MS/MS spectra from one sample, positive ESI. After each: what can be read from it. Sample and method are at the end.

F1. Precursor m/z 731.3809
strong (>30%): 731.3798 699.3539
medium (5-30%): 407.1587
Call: Tentative composition C44H51N4O6+. RT = 5.3 min.
Peak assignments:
m/z 731.3798 precursor
m/z 699.3539 C43H47N4O5+ loss of CH4O
m/z 407.1587 C23H23N2O5+
Possible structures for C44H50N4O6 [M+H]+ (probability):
COC(=O)C1=C2Nc3ccccc3C23CCN2CC4(CC5CC67CC(=O)CC6CCN6CCC8(c9cccc(OC)c9N(C4)C58O)C67)C4OCCC4(C1)C23: 37%
none of these: 63%

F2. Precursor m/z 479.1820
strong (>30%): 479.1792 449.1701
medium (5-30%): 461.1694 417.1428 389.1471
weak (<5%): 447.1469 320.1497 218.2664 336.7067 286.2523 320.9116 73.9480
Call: Neutral losses: CH2O to 449.1701. Candidate ion formulas, none certain: C26H27N2O7+ (score 0.69, explains 61%); C23H27F3N4O2P+ (score 0.16, explains 67%). The first would be C26H26N2O7 as [M+H]+. Under C26H27N2O7+: fragments: 461.1694 C26H25N2O6+, 449.1701 C25H25N2O6+, 417.1428 C24H21N2O5+, 320.1497 C17H22NO5+. RT = 5.3 min

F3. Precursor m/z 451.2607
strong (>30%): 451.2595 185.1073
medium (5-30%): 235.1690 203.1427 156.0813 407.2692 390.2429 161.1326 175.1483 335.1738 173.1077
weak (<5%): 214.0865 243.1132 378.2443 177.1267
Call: Tentative composition C27H35N2O4+. This scan alone may not settle the call. RT = 5.5 min.
Peak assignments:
m/z 451.2595 precursor
m/z 407.2692 C26H35N2O2+ loss of CO2
m/z 390.2429 C26H32NO2+ loss of CH3NO2
m/z 378.2443 C25H32NO2+ loss of C2H3NO2
m/z 243.1132 C14H15N2O2+
m/z 235.1690 C15H23O2+
m/z 214.0865 C13H12NO2+
m/z 203.1427 C14H19O+
m/z 185.1073 C12H13N2+
m/z 177.1267 C12H17O+
m/z 175.1483 C13H19+
m/z 173.1077 C11H13N2+
m/z 161.1326 C12H17+
m/z 156.0813 C11H10N+

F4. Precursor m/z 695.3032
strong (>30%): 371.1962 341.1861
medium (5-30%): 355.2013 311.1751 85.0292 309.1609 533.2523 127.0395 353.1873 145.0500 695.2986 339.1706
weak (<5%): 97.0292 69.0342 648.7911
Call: Tentative composition C33H52KO13+. This ion alone may not settle the call. RT = 5.4 min

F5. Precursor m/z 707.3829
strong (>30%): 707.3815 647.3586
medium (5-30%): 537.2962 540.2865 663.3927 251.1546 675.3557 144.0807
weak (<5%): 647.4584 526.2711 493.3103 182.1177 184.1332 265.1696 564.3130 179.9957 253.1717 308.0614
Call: Neutral losses: CO2 to 663.3927. By mass alone: 144.0807 C10H10N+. RT = 5.4 min

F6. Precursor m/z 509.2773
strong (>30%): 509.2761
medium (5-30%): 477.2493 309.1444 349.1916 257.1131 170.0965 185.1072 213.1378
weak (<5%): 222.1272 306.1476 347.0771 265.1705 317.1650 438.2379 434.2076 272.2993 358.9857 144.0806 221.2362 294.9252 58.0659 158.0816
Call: By mass alone: 170.0965 C12H12N+, 144.0806 C10H10N+. RT = 5.4 min

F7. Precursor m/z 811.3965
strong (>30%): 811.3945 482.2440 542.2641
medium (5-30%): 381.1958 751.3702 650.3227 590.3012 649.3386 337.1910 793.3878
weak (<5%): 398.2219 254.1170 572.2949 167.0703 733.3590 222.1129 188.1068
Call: Ion C45H55N4O10+, likely [M+H]+ of C45H54N4O10; structure open. RT = 4.9 min.
Peak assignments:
m/z 811.3945 precursor
m/z 751.3702 C43H51N4O8+ loss of C2H4O2
m/z 733.3590 C43H49N4O7+ loss of C2H6O3
m/z 650.3227 C39H44N3O6+
m/z 649.3386 C39H45N4O5+
m/z 590.3012 C37H40N3O4+
m/z 542.2641 C32H36N3O5+
m/z 482.2440 C30H32N3O3+
m/z 398.2219 C26H28N3O+
m/z 381.1958 C26H25N2O+
m/z 337.1910 C21H25N2O2+
m/z 254.1170 C16H16NO2+
m/z 222.1129 C12H16NO3+
m/z 188.1068 C12H14NO+
m/z 167.0703 C9H11O3+
Possible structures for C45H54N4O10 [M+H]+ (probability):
CCC(=O)CC1CNCCc2c([nH]c3ccccc23)C(C(=O)OC)(c2cc3c(cc2OC)N(C=O)C2C(O)(C(=O)OC)C(OC(C)=O)C4(CC)C=CCN5CCC32C54)C1: 12%
CCC12C=CCN3CCC4(c5cc(C6(C(=O)OC)CC7CN8CCC9(C6=Nc6ccccc69)C7C(O)(CO)C8)c(OC)cc5N(C)C4C(O)(C(=O)OC)C1OC(C)=O)C32: 10%
CCC(=O)CN1CCCC(C(=O)OC)(c2cc3c(cc2OC)N(C=O)C2C(O)(C(=O)OC)C(OC(C)=O)C4(CC)C=CCN5CCC32C54)c2[nH]c3ccccc3c2CC1: 6%
none of these: 72%

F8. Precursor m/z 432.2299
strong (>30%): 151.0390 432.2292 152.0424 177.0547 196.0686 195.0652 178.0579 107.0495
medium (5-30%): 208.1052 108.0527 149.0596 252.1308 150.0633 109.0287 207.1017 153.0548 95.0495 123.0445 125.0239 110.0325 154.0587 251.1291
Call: By mass alone: 153.0548 C8H9O3+, 125.0239 C6H5O3+, 123.0445 C7H7O2+, 109.0287 C6H5O2+, 107.0495 C7H7O+, 95.0495 C6H7O+. RT = 5.4 min

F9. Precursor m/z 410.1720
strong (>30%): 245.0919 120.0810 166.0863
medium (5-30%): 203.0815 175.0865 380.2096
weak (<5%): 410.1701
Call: Ion C22H24N3O5+, likely [M+H]+ of C22H23N3O5; structure open. RT = 5.4 min.
Peak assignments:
m/z 410.1701 precursor
m/z 245.0919 C13H13N2O3+
m/z 203.0815 C11H11N2O2+
m/z 175.0865 C10H11N2O+
m/z 166.0863 C9H12NO2+
m/z 120.0810 C8H10N+
Possible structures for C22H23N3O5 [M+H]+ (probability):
O=C(CC1NC(=O)C(Cc2ccccc2)NC1=O)NC(Cc1ccccc1)C(=O)O (in silico): 17%
none of these: 83%

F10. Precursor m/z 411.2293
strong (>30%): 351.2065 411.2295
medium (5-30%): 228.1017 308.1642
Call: Candidate ion formulas, none certain: C24H31N2O4+ (score 0.11, explains 80%). RT = 5.1 min

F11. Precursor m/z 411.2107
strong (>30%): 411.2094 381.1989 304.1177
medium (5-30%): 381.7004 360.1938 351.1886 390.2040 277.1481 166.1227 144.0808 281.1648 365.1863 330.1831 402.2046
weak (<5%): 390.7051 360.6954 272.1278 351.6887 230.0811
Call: Neutral losses: C2H4O2 to 351.1886. By mass alone: 144.0808 C10H10N+. RT = 5.1 min

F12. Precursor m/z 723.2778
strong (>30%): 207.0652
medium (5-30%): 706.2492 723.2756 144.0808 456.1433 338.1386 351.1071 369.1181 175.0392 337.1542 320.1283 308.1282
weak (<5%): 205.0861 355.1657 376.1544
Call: By mass alone: 144.0808 C10H10N+. Candidate ion formulas, none certain: C37H43N2O13+ (score 0.14, explains 100%). RT = 5.2 min

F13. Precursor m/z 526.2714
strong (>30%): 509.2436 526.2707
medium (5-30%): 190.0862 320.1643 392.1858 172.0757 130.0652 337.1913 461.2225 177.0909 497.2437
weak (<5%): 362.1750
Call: Neutral losses: NH3 to 509.2436. By mass alone: 130.0652 C9H8N+. Candidate ion formulas, none certain: C32H36N3O4+ (score 0.33, explains 95%); C27H41N3NaO4S+ (score 0.30, explains 100%); C29H37FN3O5+ (score 0.15, explains 100%). RT = 5.0 min

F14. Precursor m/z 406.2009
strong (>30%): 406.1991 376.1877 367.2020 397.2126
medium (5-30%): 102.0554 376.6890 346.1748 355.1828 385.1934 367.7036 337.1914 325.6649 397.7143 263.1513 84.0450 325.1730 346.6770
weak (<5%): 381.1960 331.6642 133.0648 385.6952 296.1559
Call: By mass alone: 102.0554 C4H8NO2+, 84.0450 C4H6NO+. RT = 4.9 min

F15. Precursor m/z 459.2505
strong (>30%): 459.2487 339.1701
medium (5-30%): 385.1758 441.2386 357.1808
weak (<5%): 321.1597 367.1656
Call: Ion C25H35N2O6+, likely [M+H]+ of C25H34N2O6; structure open. This scan alone may not settle the call. RT = 5.4 min.
Peak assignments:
m/z 459.2487 precursor
m/z 441.2386 C25H33N2O5+ loss of H2O
m/z 385.1758 C21H25N2O5+ loss of C4H10O
m/z 357.1808 C20H25N2O4+
m/z 339.1701 C20H23N2O3+

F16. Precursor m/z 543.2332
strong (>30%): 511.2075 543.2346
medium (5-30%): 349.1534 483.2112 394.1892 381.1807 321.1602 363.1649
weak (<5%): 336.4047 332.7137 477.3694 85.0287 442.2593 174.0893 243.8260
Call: Neutral losses: CH4O to 511.2075, C2H4O2 to 483.2112, C6H10O5 to 381.1807. Candidate ion formulas, none certain: C28H35N2O9+ (score 0.33, explains 70%). RT = 5.3 min

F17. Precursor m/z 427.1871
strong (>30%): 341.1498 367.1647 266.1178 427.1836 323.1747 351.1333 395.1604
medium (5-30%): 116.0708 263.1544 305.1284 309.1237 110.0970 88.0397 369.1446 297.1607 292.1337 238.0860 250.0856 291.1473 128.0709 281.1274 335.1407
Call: Neutral losses: CH4O to 395.1604. By mass alone: 128.0709 C6H10NO2+, 116.0708 C5H10NO2+, 110.0970 C7H12N+, 88.0397 C3H6NO2+. Candidate ion formulas, none certain: C23H27N2O6+ (score 0.31, explains 100%). RT = 5.4 min

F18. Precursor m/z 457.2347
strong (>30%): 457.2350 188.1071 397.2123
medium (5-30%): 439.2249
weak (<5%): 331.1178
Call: [M+H]+ of C25H32N2O6, probably Vindoline, CCC12C=CCN3CCC4(c5ccc(OC)cc5N(C)C4C(O)(C(=O)OC)C1OC(C)=O)C32. RT = 5.5 min.
Peak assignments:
m/z 457.2350 precursor
m/z 439.2249 C25H31N2O5+ loss of H2O
m/z 397.2123 C23H29N2O4+ loss of C2H4O2
m/z 331.1178 C18H19O6+
m/z 188.1071 C12H14NO+
Possible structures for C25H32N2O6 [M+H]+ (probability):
Vindoline, CCC12C=CCN3CCC4(c5ccc(OC)cc5N(C)C4C(O)(C(=O)OC)C1OC(C)=O)C32: 80%
CCC12C=CCN3CCC4(c5cc(C)c(OC)cc5NC4C(O)(C(=O)OC)C1OC(C)=O)C32: 7%
none of these: 13%

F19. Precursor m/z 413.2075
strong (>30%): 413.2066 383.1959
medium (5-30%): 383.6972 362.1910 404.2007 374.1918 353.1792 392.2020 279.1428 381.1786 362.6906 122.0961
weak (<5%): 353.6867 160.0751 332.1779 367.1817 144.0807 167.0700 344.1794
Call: Tentative composition C23H29N2O5+. RT = 5.1 min

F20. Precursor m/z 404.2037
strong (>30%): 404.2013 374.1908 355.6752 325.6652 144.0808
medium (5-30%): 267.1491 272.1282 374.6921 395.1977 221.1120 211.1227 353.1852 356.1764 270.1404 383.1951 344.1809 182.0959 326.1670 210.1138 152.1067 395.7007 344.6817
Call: By mass alone: 144.0808 C10H10N+. RT = 5.1 min

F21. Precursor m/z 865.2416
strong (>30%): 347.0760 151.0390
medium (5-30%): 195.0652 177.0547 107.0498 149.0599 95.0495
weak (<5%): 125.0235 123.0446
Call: By mass alone: 107.0498 C7H7O+, 95.0495 C6H7O+. RT = 5.1 min

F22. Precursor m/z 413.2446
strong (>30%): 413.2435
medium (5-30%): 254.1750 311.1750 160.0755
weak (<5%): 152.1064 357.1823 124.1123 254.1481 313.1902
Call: Tentative composition C24H33N2O4+. RT = 5.5 min.
Peak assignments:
m/z 413.2435 precursor
m/z 357.1823 C20H25N2O4+ loss of C4H8
m/z 313.1902 C19H25N2O2+
m/z 311.1750 C19H23N2O2+
m/z 254.1750 C14H24NO3+
m/z 160.0755 C10H10NO+
m/z 152.1064 C9H14NO+
m/z 124.1123 C8H14N+

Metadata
Sample origin: Catharanthus
Mass spectrometer: Orbitrap Fusion
Setting: botanical garden, adult live plants
Material: leaf
Data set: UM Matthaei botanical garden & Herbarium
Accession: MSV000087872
